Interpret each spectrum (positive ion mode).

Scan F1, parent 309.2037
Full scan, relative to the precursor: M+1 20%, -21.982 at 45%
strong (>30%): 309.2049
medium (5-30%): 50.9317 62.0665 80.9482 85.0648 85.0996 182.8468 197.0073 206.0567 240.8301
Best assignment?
Ion formula C16H30NaO4+; adduct and structure open. Another ion of the same compound would help confirm this. It comes off at 8.4 min. Collision energy 35.

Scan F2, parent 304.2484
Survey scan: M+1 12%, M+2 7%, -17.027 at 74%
strong (>30%): 69.0703 [C5H9+] 111.1173 [C8H15+ loss of C8H19NO4] 304.2495 [C16H34NO4+ precursor]
medium (5-30%): 57.9230 88.0761 [C4H10NO+] 172.8309 187.1693 [C11H23O2+ loss of C5H11NO2] 196.9256 199.1701 [C12H23O2+ loss of C4H11NO2] 256.2278 [C15H30NO2+ loss of CH4O2] 272.0804 297.1526 299.3350
Which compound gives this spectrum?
Tentative composition C16H34NO4+. (p = 0.80). It comes off at 8.3 min. Collision energy 35.
Chance of each structure for C16H30O4 [M+NH4]+: 2,2,4-Trimethyl-1,3-pentadienol diisobutyrate, CC(C)C(=O)OCC(C)(C)C(OC(=O)C(C)C)C(C)C: 26%; not listed: 74%

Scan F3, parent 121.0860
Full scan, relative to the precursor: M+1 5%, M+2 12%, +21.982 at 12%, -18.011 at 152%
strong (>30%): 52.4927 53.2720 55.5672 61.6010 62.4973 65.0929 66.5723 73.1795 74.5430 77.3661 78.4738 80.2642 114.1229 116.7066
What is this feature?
Tentative composition C5H13O3+. This scan alone may not settle the call. Much of the strong signal is not assigned to this ion. It comes off at 8.3 min. Collision energy 35.

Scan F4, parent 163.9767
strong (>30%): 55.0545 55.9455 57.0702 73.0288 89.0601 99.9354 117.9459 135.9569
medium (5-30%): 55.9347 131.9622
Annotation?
Reads as iron adduct ion (FeC3H8O4+). This scan alone may not settle the call. (p = 0.83). It comes off at 8.3 min. Collision energy 35.

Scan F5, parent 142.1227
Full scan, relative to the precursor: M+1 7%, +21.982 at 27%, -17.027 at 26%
strong (>30%): 86.0605 [C4H8NO+ loss of C4H8] 142.1233 [C8H16NO+ precursor]
medium (5-30%): 57.0702 [C4H9+ loss of C4H7NO] 69.0338 [C4H5O+ loss of C4H11N]
weak (<5%): 61.0474 110.0186
What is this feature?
Ion C8H16NO+, likely [M+H]+ of C8H15NO; structure open. (p = 0.82). It comes off at 8.2 min. Collision energy 35.
Chance of each structure for C8H15NO [M+H]+: 1-(2-methylpropyl)pyrrolidin-2-one, CC(C)CN1CCCC1=O: 10%; 1-butylpyrrolidin-2-one, CCCCN1CCCC1=O: 9%; not listed: 81%

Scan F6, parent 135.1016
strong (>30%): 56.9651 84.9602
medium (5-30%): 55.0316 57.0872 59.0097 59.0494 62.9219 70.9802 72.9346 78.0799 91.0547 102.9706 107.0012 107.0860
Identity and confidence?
Tentative composition C6H15O3+. Much of the strong signal is not assigned to this ion. The spectrum may be mixed. It comes off at 8.2 min. Collision energy 35.

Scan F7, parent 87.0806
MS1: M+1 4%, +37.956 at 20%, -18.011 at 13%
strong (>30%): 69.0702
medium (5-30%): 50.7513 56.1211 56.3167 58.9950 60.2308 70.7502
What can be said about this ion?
Ion formula C5H11O+; adduct and structure open. Much of the strong signal is not assigned to this ion. It comes off at 8.3 min. Collision energy 35.

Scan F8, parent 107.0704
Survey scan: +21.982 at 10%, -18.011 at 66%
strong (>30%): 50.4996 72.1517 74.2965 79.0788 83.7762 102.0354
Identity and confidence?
Tentative composition C4H11O3+. Another ion of the same compound would help confirm this. Much of the strong signal is not assigned to this ion. It comes off at 8.3 min. Collision energy 35.

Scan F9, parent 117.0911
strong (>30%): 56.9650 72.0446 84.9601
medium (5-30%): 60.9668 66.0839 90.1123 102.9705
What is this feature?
Ion C6H13O2+, likely [M+H]+ of C6H12O2; structure open. Much of the strong signal is not assigned to this ion. The spectrum may be mixed. It comes off at 8.4 min. Collision energy 35.

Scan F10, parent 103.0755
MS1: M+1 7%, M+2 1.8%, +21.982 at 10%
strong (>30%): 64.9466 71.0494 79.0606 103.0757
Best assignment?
Ion C5H11O2+, likely [M+H]+ of C5H10O2; structure open. It comes off at 8.3 min. Collision energy 35.

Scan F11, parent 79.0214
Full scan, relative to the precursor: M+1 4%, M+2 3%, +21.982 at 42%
strong (>30%): 63.9981 79.0217 [C2H7OS+ precursor]
medium (5-30%): 61.0110 [C2H5S+ loss of H2O] 62.0188
weak (<5%): 50.2389 51.1350 53.2353 62.9901 72.5625
Identity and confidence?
Dimethyl sulfoxide, C[S+](C)[O-]; C2H6OS, [M+H]+. No standard was run. (p = 0.90). It comes off at 8.3 min. Collision energy 35.
Chance of each structure for C2H6OS [M+H]+: Dimethyl sulfoxide, C[S+](C)[O-]: 90%; not listed: 10%

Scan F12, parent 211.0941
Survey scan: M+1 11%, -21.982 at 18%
strong (>30%): 67.0545 [C5H7+ loss of C4H9NaO4] 81.0701 [C6H9+ loss of C3H7NaO4] 95.0858 [C7H11+ loss of C2H5NaO4] 123.0809 [C8H11O+ loss of CH5NaO3] 123.1172 125.0601 [C7H9O2+ loss of C2H7NaO2] 151.1123 153.0913 [C9H13O2+ loss of H3NaO2] 165.1279 211.0948 [C9H16NaO4+ precursor]
medium (5-30%): 85.0287 [C4H5O2+ loss of C5H11NaO2] 150.9707
Which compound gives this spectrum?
Tentative composition C9H16NaO4+. (p = 0.77). It comes off at 8.4 min. Collision energy 35.
Chance of each structure for C9H16O4 [M+Na]+: Azelaic acid, O=C(O)CCCCCCCC(=O)O: 21%; not listed: 79%

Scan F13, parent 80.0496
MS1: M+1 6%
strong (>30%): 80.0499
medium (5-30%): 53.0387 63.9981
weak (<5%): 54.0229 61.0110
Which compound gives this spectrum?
Tentative composition C5H6N+. It comes off at 8.4 min. Collision energy 35.

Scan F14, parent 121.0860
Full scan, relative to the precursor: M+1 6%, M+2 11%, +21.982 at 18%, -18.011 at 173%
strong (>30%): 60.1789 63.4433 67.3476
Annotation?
Tentative composition C5H13O3+. This scan alone may not settle the call. Much of the strong signal is not assigned to this ion. It comes off at 8.4 min. Collision energy 35.

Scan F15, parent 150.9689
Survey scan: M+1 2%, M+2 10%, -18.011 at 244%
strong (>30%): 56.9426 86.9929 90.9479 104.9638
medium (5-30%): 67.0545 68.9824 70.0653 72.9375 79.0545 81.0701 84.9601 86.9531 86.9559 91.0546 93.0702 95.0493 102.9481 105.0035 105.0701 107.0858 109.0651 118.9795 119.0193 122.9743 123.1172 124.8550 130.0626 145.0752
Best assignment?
Likely inorganic or metal-containing ion. (p = 0.80). It comes off at 8.3 min. Collision energy 35.

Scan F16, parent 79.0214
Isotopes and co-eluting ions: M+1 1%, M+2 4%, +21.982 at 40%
strong (>30%): 63.9981 79.0217 [C2H7OS+ precursor]
medium (5-30%): 61.0110 [C2H5S+ loss of H2O] 62.0188
weak (<5%): 53.8968 56.0649 56.2888 58.0650 62.4061 62.9901 [CH3OS+ loss of CH4] 68.4966 70.3656 72.9486 73.0639 73.8743 77.0595
What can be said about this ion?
Likely Dimethyl sulfoxide, C[S+](C)[O-] or a close isomer (C2H6OS, [M+H]+). (p = 0.77). It comes off at 8.4 min. Collision energy 35.
Chance of each structure for C2H6OS [M+H]+: Dimethyl sulfoxide, C[S+](C)[O-]: 45%; not listed: 55%

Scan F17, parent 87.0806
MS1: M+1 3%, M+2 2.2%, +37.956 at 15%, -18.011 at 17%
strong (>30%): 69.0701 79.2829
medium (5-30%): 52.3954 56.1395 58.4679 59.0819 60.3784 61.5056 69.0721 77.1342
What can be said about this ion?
Ion formula C5H11O+; adduct and structure open. Much of the strong signal is not assigned to this ion. It comes off at 8.4 min. Collision energy 35.

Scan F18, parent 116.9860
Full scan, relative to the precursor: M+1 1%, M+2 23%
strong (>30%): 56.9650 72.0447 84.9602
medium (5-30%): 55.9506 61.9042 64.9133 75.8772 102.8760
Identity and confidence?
Likely inorganic or metal-containing ion. (p = 0.80). It comes off at 8.3 min. Collision energy 35.

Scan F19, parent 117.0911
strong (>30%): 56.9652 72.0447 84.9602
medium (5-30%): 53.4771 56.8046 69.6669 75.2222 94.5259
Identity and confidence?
Ion C6H13O2+, likely [M+H]+ of C6H12O2; structure open. Much of the strong signal is not assigned to this ion. The spectrum may be mixed. It comes off at 8.2 min. Collision energy 35.

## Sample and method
Organism: Vibrio cholerae
Acquired on: Thermo Fusion Orbitrap
Run details: material: bacterial cells; strain: N16961 background; method: rp pos; factor: mutanat; sample source: Bacterial origin
Data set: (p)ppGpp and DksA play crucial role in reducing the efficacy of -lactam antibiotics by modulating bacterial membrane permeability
